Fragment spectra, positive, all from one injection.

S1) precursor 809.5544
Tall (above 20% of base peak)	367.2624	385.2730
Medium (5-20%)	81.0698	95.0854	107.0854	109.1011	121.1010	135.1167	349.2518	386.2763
Low-mass fragments fit 135.1167 C10H15+, 109.1011 C8H13+, 107.0854 C8H11+, 95.0854 C7H11+, 81.0698 C6H9+. Retention time: 531 s.

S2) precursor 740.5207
Tall (above 20% of base peak)	306.2787 [C20H36NO+]
Medium (5-20%)	81.0698 [C6H9+]	95.0854 [C7H11+]	307.2820	337.2731 [C21H37O3+]	599.5026 [C39H67O4+ (loss of C2H8NO4P)]
Short (below 5%)	67.0543 [C5H7+]
Ion C41H75NO8P+, likely [M+H]+ of C41H74NO8P; structure open. Retention time: 529 s.
Candidates for C41H74NO8P [M+H]+, with the chance of each: 0.30 LNAPE 18:2/N-18:2, CCCCCC=CCC=CCCCCCCCC(=O)NCCOP(=O)(O)OCC(O)COC(=O)CCCCCCCC=CCC=CCCCCC; 0.70 other

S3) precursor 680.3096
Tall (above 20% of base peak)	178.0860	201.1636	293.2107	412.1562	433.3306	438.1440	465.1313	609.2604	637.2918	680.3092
Formula candidates: C30H50NO16+ (93% of fragment height). Retention time: 523 s.

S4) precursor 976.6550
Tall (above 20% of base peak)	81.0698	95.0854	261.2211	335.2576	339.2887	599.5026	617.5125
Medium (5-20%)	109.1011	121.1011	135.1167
Low-mass fragments fit 135.1167 C10H15+, 109.1011 C8H13+, 95.0854 C7H11+, 81.0698 C6H9+. Retention time: 530 s.

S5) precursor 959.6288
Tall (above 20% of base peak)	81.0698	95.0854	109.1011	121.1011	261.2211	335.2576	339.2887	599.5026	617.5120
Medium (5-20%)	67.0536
Low-mass fragments fit 109.1011 C8H13+, 95.0854 C7H11+, 81.0698 C6H9+, 67.0536 C5H7+. Retention time: 531 s.

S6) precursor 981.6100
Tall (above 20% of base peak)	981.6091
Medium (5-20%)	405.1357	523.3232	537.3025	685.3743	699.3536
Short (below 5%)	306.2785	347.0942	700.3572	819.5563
Precursor loses C6H10O5 to 819.5563. Retention time: 530 s.

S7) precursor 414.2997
Tall (above 20% of base peak)	170.1173 [C9H16NO2+]	214.1071	396.2889 [C26H38NO2+ (loss of H2O)]	414.2993 [C26H40NO3+ (precursor)]
Medium (5-20%)	182.1175 [C10H16NO2+]	187.1480 [C14H19+]	196.1331 [C11H18NO2+]	201.1636 [C15H21+]	215.1106	219.2105 [C16H27+ (loss of C10H13NO3)]
Ion C26H40NO3+, likely [M+H]+ of C26H39NO3; structure open. Retention time: 527 s.
Candidates for C26H39NO3 [M+H]+, with the chance of each: 0.28 CC=C(C)C1C=CC2CC(C)CC(C)C2C1C(O)=C1C(=O)C(C(C)CC)N(C)C1=O; 0.17 Trichobotrysin E, CC=C(C)C1C(C)=CC2CCCC(C)C2C1C(O)=C1C(=O)C(C(C)CC)N(C)C1=O; 0.55 other

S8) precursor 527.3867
Tall (above 20% of base peak)	261.1265	527.3875 [C29H55N2O4S+ (precursor)]
Medium (5-20%)	57.0701 [C4H9+]	71.0855 [C5H11+]	88.0215 [C3H6NS+]	95.0854 [C7H11+]	132.0477 [C5H10NOS+]	142.0861 [C7H12NO2+]	159.0585 [C6H11N2OS+]	184.0967 [C9H14NO3+]
Best ion formula, uncertain: C29H55N2O4S+. Retention time: 524 s.

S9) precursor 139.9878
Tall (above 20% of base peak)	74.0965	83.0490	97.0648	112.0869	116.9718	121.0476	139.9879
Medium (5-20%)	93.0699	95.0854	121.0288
No confident match or formula. Retention time: 516 s.

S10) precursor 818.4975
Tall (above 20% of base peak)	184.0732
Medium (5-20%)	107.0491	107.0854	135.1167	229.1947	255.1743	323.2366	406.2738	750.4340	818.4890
Precursor loses C5H8 to 750.4340. Low-mass fragments fit 135.1167 C10H15+, 107.0854 C8H11+, 107.0491 C7H7O+. Retention time: 522 s.

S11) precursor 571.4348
Tall (above 20% of base peak)	67.0543 [C5H7+]	81.0698 [C6H9+]	95.0854 [C7H11+]	109.1011 [C8H13+]	123.1167 [C9H15+]	137.0596 [C8H9O2+]	137.1324 [C10H17+]	165.1272 [C11H17O+]	279.2313 [C18H31O2+]	293.2108 [C18H29O3+]
Best ion formula, uncertain: C36H59O5+. Retention time: 531 s.

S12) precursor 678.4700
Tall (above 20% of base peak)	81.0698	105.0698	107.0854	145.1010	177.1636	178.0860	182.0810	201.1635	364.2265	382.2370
Low-mass fragments fit 145.1010 C11H13+, 107.0854 C8H11+, 105.0698 C8H9+, 81.0698 C6H9+. Retention time: 527 s.

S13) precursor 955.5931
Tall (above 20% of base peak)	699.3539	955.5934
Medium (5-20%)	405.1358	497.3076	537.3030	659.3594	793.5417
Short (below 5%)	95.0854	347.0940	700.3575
Precursor loses C6H10O5 to 793.5417. Low-mass fragments fit 95.0854 C7H11+. Retention time: 525 s.

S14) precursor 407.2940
Tall (above 20% of base peak)	69.0699 [C5H9+]	81.0698 [C6H9+]	83.0854 [C6H11+]	95.0854 [C7H11+]	107.0854 [C8H11+]	133.1010 [C10H13+]	154.0497	173.0959 [C12H13O+]	389.2834 [C28H37O+ (loss of H2O)]	407.2936 [C28H39O2+ (precursor)]
Best ion formula, uncertain: C28H39O2+. This scan alone may not settle the call. Retention time: 526 s.

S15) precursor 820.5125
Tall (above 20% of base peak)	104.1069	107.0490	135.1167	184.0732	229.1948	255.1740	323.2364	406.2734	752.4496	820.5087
Precursor loses C5H8 to 752.4496. Low-mass fragments fit 135.1167 C10H15+, 107.0490 C7H7O+, 104.1069 C5H14NO+. Often a marker: 104.1069 (choline); isomers are possible. Retention time: 534 s.

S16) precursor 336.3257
Tall (above 20% of base peak)	67.0543 [C5H7+]	69.0699 [C5H9+]	81.0698 [C6H9+]	83.0854 [C6H11+]	95.0854 [C7H11+]	97.1011 [C7H13+]	109.1011 [C8H13+]	301.2885 [C22H37+ (loss of H2O + NH3)]	319.2990 [C22H39O+ (loss of NH3)]	336.3256 [C22H42NO+ (precursor)]
A weak lead: FA 22:2 amide, C22H41NO, [M+H]+. Retention time: 526 s.

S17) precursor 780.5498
Tall (above 20% of base peak)	86.0963 [C5H12N+]	146.9816	184.0732 [C5H15NO4P+]
Medium (5-20%)	597.4847 [C32H70O7P+ (loss of C12H9NO)]	721.4764	780.5513 [C44H79NO8P+ (precursor)]
Likely the lipid PC 36:5 (C44H78NO8P, [M+H]+). Retention time: 514 s.

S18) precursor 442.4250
Tall (above 20% of base peak)	60.0446 [C2H6NO+]	69.0699 [C5H9+]	85.0647 [C5H9O+]	186.1852 [C11H24NO+]	282.2789 [C18H36NO+ (loss of C9H20O2)]	300.2893 [C18H38NO2+ (loss of C9H18O)]	442.4253 [C27H56NO3+ (precursor)]
Medium (5-20%)	81.0699 [C6H9+]	83.0855 [C6H11+]	95.0855 [C7H11+]
A weak lead: Cer 27:0;O2, C27H55NO3, [M+H]+. Retention time: 518 s.

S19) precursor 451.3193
Tall (above 20% of base peak)	102.0913	213.1272 [C15H17O+]	267.1741 [C19H23O+ (loss of C11H20O2)]	307.2052 [C22H27O+ (loss of C8H16O2)]	311.2940	321.2209 [C23H29O+ (loss of C7H14O2)]	368.3517	369.3550	391.2990 [C28H39O+ (loss of C2H4O2)]	451.3201 [C30H43O3+ (precursor)]
Best ion formula, uncertain: C30H43O3+. Retention time: 519 s.

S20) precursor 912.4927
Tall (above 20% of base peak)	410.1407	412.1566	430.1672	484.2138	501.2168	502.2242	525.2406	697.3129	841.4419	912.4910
Unknown. Retention time: 530 s.

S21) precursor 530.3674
Tall (above 20% of base peak)	163.0752 [C10H11O2+]	179.0701 [C10H11O3+]	181.0494 [C9H9O4+]	207.0650 [C11H11O4+]	209.0807 [C11H13O4+]	225.0755 [C11H13O5+]	235.0599 [C12H11O5+]	253.0704 [C12H13O6+]	263.1268 [C15H19O4+]	309.1329
Ion C28H52NO8+, likely [M+NH4]+ of C28H48O8; structure open. Retention time: 522 s.

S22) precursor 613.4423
Tall (above 20% of base peak)	81.0699 [C6H9+]	95.0855 [C7H11+]	306.2789 [C20H36NO+]	335.2185 [C15H31N2O6+]	613.4396 [C33H61N2O8+ (precursor)]
Medium (5-20%)	67.0550 [C5H7+]	93.0698 [C7H9+]	109.1011 [C8H13+]	137.0597 [C8H9O2+]	319.2243
Best ion formula, uncertain: C33H61N2O8+. This scan alone may not settle the call. Retention time: 525 s.

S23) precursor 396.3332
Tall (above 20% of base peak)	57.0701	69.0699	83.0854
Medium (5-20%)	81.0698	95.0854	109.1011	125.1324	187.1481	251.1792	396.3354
Low-mass fragments fit 125.1324 C9H17+, 109.1011 C8H13+, 95.0854 C7H11+, 83.0854 C6H11+, 81.0698 C6H9+, 69.0699 C5H9+, 57.0701 C4H9+. Retention time: 529 s.

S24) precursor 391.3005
Tall (above 20% of base peak)	57.0701 [C4H9+]	69.0699 [C5H9+]	81.0698 [C6H9+]	83.0854 [C6H11+]	95.0854 [C7H11+]	157.1009 [C12H13+]	173.0958 [C12H13O+]	268.1817 [C19H24O+•]
Medium (5-20%)	109.1010 [C8H13+]	269.1876
Best ion formula, uncertain: C28H39O+. This ion alone may not settle the call. Retention time: 531 s.

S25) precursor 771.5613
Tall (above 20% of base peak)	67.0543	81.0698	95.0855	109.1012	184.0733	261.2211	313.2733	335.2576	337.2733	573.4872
Low-mass fragments fit 109.1012 C8H13+, 95.0855 C7H11+, 81.0698 C6H9+, 67.0543 C5H7+. Retention time: 527 s.

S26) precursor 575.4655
Tall (above 20% of base peak)	67.0543 [C5H7+]	69.0699 [C5H9+]	81.0698 [C6H9+]	93.0698 [C7H9+]	95.0854 [C7H11+]	107.0854 [C8H11+]	109.1011 [C8H13+]	121.1011	277.2159 [C18H29O2+]	295.2263 [C18H31O3+]
Best ion formula, uncertain: C36H63O5+. Retention time: 532 s.

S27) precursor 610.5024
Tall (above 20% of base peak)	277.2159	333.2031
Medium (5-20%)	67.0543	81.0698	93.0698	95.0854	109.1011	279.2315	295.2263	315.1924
Best ion formula, uncertain: C36H68NO6+. This ion alone may not settle the call. Retention time: 533 s.

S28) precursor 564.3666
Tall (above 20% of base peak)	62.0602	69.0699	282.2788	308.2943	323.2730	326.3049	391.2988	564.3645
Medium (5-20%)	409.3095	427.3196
Formula candidates: C35H50NO5+ (100% of fragment height). Under C35H50NO5+: assigned ions: 427.3196 C28H43O3+, 409.3095 C28H41O2+, 391.2988 C28H39O+, 326.3049 C20H40NO2+, 323.2730 C24H35+, 308.2943 C20H38NO+, 282.2788 C18H36NO+, 69.0699 C5H9+, 62.0602 C2H8NO+. Retention time: 524 s.

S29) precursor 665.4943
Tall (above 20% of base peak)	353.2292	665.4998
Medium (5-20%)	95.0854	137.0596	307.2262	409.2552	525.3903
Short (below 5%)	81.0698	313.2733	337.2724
Low-mass fragments fit 95.0854 C7H11+, 81.0698 C6H9+. Retention time: 533 s.

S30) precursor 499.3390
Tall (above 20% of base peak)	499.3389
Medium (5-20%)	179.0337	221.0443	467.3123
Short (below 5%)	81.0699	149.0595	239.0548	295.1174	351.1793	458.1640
Best ion formula, uncertain: C29H48NaO5+. Retention time: 514 s.

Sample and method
Species: Alternaria
MS platform: Q Exactive
This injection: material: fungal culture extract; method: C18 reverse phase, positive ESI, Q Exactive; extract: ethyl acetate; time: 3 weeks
Data set: Chemical and Genetic Fungal Diversity
Repository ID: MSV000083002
